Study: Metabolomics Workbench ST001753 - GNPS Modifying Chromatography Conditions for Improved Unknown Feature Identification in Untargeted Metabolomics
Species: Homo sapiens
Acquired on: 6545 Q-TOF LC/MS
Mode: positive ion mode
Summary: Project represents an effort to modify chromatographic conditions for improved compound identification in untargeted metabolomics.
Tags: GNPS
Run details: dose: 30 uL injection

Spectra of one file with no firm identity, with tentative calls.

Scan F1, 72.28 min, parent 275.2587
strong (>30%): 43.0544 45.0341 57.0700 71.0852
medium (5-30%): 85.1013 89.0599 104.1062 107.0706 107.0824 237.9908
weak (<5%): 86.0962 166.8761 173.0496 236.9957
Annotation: Main product ions: 71.0852 C5H11+, 57.0700 C4H9+, 45.0341 C2H5O+. [M+H]+ of C16H34O3; probably 2-(2-dodecoxyethoxy)ethanol, CCCCCCCCCCCCOCCOCCO or a near isomer. Likely class: Organooxygen compounds. Estimated probability 0.72.
Chance of each structure for C16H34O3 [M+H]+: 2-(2-dodecoxyethoxy)ethanol, CCCCCCCCCCCCOCCOCCO: 72%; none of these: 28%

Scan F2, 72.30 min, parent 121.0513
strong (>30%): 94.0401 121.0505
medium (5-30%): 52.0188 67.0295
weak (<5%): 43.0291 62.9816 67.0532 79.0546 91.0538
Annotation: Losses from the precursor: HCN to 94.0401. Fragment formulas: 94.0401 C4H4N3+, 67.0295 C3H3N2+, 52.0188 C3H2N+. Likely Purine, c1ncc2nc[nH]c2n1 (C5H4N4, [M+H]+). Estimated probability 0.85.
Chance of each structure for C5H4N4 [M+H]+: Purine, c1ncc2nc[nH]c2n1: 85%; none of these: 15%

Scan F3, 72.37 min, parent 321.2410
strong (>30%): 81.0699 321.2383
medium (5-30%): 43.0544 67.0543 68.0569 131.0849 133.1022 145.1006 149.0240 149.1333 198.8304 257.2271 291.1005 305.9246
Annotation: By mass alone: 145.1006 C11H13+, 131.0849 C10H11+, 81.0699 C6H9+, 67.0543 C5H7+, 43.0544 C3H7+. No confident formula. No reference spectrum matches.

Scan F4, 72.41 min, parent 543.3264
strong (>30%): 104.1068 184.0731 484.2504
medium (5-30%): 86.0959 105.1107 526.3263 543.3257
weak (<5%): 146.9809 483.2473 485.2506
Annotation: Losses from the precursor: C3H9N to 484.2504. By mass alone: 104.1068 C5H14NO+, 86.0959 C5H12N+. No confident formula. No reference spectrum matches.

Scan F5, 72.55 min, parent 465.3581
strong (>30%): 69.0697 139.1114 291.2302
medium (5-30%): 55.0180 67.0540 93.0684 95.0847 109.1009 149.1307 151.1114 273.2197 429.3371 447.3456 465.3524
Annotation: Losses from the precursor: H2O to 447.3456. Main product ions: 447.3456 C28H47O4+, 139.1114 C9H15O+, 69.0697 C5H9+. Tentative composition C28H49O5+. Estimated probability 0.88.

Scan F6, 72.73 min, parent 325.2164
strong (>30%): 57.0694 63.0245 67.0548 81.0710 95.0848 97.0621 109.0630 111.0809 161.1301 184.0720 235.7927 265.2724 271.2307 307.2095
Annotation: By mass alone: 111.0809 C7H11O+, 57.0694 C4H9+. No confident formula. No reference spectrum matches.

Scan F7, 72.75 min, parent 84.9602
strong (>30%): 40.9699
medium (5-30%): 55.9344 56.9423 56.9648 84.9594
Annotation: Likely inorganic or metal-containing ion. Estimated probability 0.80.

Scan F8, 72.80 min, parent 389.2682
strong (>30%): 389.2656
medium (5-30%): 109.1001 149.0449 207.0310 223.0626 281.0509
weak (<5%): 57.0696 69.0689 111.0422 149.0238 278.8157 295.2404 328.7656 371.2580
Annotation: By mass alone: 57.0696 C4H9+. No confident formula. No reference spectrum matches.

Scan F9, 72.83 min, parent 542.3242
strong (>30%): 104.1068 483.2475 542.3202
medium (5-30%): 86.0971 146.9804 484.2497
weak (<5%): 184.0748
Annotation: Losses from the precursor: C3H9N to 483.2475. Peaks explained: 483.2475 C23H41NaO7P+, 184.0748 C12H10NO+, 104.1068 C5H14NO+, 86.0971 C5H12N+. C26H50NNaO7P+; most likely C26H50NO7P as [M+Na]+. No structure assigned. Likely class: Glycerophospholipids. Estimated probability 0.96.

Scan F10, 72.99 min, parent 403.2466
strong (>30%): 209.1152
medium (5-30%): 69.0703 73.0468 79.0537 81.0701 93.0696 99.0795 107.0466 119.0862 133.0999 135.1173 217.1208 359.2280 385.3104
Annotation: Assigned ions: 209.1152 C10H18NaO3+, 135.1173 C10H15+, 79.0537 C6H7+. Tentative composition C22H36NaO5+. Estimated probability 0.84.
Chance of each structure for C22H36O5 [M+Na]+: Limaprost, CCCCC(C)CC(O)C=CC1C(O)CC(=O)C1CCCCC=CC(=O)O: 28%; none of these: 72%

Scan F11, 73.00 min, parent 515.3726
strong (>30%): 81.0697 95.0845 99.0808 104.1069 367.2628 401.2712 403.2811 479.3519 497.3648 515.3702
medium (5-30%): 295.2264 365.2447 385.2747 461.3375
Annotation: By mass alone: 104.1069 C5H14NO+, 99.0808 C6H11O+, 81.0697 C6H9+. No confident formula. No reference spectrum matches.

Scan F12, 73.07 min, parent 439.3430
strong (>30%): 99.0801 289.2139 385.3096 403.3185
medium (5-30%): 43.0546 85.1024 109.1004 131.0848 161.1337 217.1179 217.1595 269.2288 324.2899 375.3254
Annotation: Losses from the precursor: 3 H2O to 385.3096, CH2O2 + H2O to 375.3254. Peaks explained: 385.3096 C26H41O2+, 375.3254 C25H43O2+, 99.0801 C6H11O+, 43.0546 C3H7+. Tentative composition C26H47O5+.

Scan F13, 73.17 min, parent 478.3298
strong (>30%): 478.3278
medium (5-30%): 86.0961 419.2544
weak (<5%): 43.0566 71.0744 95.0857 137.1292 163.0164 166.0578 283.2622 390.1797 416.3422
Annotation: Losses from the precursor: C3H9N to 419.2544. Peaks explained: 419.2544 C21H40O6P+, 86.0961 C5H12N+. Probably LPC 16:0, C24H50NO7P, as [M+H-H2O]+. Estimated probability 0.75.

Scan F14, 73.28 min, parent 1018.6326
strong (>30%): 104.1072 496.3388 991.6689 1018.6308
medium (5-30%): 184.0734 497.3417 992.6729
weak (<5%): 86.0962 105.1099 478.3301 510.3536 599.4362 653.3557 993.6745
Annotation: By mass alone: 104.1072 C5H14NO+, 86.0962 C5H12N+. No confident formula. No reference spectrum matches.

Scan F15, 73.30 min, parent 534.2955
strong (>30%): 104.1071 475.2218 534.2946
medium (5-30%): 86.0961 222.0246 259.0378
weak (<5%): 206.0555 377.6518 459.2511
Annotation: Peaks explained: 475.2218 C21H41KO7P+, 104.1071 C5H14NO+. Probably LPC 16:0, C24H50NO7P, as [M+K]+. Estimated probability 0.79.

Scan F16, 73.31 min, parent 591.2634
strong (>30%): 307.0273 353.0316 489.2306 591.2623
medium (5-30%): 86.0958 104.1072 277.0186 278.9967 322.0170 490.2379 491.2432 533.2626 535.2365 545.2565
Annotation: Losses from the precursor: CH2O2 to 545.2565. By mass alone: 104.1072 C5H14NO+, 86.0958 C5H12N+. No confident formula. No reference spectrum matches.

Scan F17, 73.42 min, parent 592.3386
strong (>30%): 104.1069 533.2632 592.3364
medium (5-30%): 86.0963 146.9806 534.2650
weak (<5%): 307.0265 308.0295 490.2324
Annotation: Losses from the precursor: C3H9N to 533.2632. Fragments: 533.2632 C27H43NaO7P+, 104.1069 C5H14NO+. Tentatively the lipid LPC 22:5 (C30H52NO7P, [M+Na]+). Estimated probability 0.57.

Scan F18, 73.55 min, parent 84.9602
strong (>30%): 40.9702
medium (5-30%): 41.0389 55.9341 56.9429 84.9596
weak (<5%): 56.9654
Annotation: Likely inorganic or metal-containing ion. Estimated probability 0.80.

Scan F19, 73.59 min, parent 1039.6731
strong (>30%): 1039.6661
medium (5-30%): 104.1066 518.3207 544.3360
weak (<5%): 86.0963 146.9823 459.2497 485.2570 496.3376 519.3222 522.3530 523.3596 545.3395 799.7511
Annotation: By mass alone: 104.1066 C5H14NO+, 86.0963 C5H12N+. No confident formula. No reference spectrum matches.

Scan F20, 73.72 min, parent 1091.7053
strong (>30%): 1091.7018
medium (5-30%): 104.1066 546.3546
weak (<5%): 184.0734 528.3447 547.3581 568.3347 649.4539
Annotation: Tentative composition C56H105N2O14P2+. This ion alone may not settle the call.

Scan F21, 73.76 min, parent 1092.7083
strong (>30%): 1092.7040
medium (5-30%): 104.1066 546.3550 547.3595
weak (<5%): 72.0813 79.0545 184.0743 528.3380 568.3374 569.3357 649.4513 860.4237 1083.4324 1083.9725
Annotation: By mass alone: 104.1066 C5H14NO+, 79.0545 C6H7+, 72.0813 C4H10N+. No confident formula. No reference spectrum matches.

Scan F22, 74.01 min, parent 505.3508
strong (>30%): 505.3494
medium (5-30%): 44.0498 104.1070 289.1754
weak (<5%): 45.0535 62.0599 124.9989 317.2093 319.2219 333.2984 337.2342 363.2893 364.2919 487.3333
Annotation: By mass alone: 104.1070 C5H14NO+, 62.0599 C2H8NO+, 44.0498 C2H6N+. Formula candidates: C25H49N2O8+, score 0.10. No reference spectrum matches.

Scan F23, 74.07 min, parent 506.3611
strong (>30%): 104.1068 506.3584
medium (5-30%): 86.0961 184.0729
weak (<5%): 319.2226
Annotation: Probably LPC O-18:2, C26H52NO6P, as [M+H]+. Estimated probability 0.78.

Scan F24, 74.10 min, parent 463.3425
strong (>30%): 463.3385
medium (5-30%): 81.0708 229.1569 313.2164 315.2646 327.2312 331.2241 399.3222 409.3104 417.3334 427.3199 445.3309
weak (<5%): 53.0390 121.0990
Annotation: Losses from the precursor: H2O to 445.3309, 2 H2O to 427.3199. By mass alone: 53.0390 C4H5+. No confident formula. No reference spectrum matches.

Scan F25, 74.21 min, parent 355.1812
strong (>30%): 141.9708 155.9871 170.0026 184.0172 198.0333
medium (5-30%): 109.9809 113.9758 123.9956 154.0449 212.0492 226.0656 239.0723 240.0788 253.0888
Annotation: Formula candidates: C16H27N4O3S+, score 0.31. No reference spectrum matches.

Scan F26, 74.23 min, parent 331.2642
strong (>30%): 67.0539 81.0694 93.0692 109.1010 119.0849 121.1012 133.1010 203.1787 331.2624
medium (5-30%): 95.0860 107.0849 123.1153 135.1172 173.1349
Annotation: Tentatively the lipid FA 22:4;O (C22H36O3, [M+H-H2O]+). Estimated probability 0.82.

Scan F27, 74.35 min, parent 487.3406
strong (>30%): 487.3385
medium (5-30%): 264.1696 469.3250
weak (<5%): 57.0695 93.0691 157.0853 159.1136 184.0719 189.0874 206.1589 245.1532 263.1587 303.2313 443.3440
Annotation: Main product ions: 303.2313 C20H31O2+, 245.1532 C16H21O2+, 93.0691 C7H9+, 57.0695 C4H9+. Tentative composition C28H48NaO5+.

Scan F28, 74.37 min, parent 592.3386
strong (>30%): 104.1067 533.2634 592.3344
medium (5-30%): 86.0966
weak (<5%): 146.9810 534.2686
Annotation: Losses from the precursor: C3H9N to 533.2634. Fragments: 533.2634 C27H43NaO7P+, 104.1067 C5H14NO+, 86.0966 C5H12N+. Tentatively the lipid LPC 22:5 (C30H52NO7P, [M+Na]+). Estimated probability 0.57.

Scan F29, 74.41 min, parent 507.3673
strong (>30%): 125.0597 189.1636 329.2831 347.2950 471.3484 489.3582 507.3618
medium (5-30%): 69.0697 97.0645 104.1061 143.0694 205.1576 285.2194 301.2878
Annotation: By mass alone: 125.0597 C7H9O2+, 97.0645 C6H9O+, 69.0697 C5H9+. No confident formula. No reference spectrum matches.
